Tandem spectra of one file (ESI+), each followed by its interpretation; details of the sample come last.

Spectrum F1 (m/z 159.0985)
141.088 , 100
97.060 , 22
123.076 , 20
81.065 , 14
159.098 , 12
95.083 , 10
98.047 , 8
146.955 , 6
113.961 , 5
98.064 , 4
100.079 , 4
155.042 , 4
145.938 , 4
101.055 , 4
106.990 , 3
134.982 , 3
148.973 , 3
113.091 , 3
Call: Precursor loses H2O to 141.088, CH2O2 + H2O to 95.083. Observed at 1.7 min.

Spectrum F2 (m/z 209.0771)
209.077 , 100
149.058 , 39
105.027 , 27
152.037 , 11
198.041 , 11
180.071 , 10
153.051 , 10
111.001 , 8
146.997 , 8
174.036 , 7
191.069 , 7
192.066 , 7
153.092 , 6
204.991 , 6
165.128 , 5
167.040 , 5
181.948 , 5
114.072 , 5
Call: Ion formula probably C9H14NaO4+. This scan alone may not settle the call. Observed at 1.8 min.

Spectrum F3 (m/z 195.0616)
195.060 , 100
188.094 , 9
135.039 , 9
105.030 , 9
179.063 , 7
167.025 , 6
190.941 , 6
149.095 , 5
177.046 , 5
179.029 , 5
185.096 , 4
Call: Ion formula probably C8H12NaO4+. This scan alone may not settle the call. Observed at 1.8 min.

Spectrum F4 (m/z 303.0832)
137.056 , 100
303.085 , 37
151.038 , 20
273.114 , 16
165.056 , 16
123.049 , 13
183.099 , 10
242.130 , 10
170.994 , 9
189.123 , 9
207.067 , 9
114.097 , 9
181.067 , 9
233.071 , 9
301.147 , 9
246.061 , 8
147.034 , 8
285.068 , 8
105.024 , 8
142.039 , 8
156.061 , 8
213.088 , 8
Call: Ion formula probably C16H15O6+. This scan alone may not settle the call. Much of the strong signal is not assigned to this ion. Observed at 1.9 min.

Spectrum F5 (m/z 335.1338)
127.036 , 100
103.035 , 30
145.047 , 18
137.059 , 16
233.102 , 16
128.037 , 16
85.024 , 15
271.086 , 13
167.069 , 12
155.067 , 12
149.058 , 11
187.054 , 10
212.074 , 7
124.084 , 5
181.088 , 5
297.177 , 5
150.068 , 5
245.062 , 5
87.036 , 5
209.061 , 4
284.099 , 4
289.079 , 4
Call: The ion is C14H23O9+. This scan alone may not settle the call. Much of the strong signal is not assigned to this ion. Observed at 1.9 min.

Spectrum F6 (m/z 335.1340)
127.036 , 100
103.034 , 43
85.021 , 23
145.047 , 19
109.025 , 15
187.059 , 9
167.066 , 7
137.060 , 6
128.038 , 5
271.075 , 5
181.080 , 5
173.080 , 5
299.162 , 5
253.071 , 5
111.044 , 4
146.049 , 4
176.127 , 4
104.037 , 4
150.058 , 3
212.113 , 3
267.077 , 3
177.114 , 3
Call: The ion is C14H23O9+. This scan alone may not settle the call. Much of the strong signal is not assigned to this ion. Observed at 2.0 min.

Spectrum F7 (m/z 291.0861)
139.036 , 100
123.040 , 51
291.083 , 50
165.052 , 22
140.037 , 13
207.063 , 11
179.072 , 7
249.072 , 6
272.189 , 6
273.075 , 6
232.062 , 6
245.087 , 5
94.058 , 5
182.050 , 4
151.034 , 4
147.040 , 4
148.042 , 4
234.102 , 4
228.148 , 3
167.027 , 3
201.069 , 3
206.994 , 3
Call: The ion is C15H15O6+. This scan alone may not settle the call. Much of the strong signal is not assigned to this ion. Observed at 2.1 min.

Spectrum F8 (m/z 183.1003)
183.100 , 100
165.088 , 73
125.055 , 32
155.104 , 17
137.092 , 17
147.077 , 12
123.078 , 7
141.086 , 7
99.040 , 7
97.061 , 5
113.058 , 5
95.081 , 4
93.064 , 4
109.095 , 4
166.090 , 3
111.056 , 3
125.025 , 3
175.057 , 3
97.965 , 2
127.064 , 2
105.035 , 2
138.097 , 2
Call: Ion formula probably C10H15O3+. Observed at 2.1 min.

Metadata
Organism: Homo sapiens
Instrument: maXis
Clinical group: healthy
Material: skin
Dataset: DrugMetabolism
Repository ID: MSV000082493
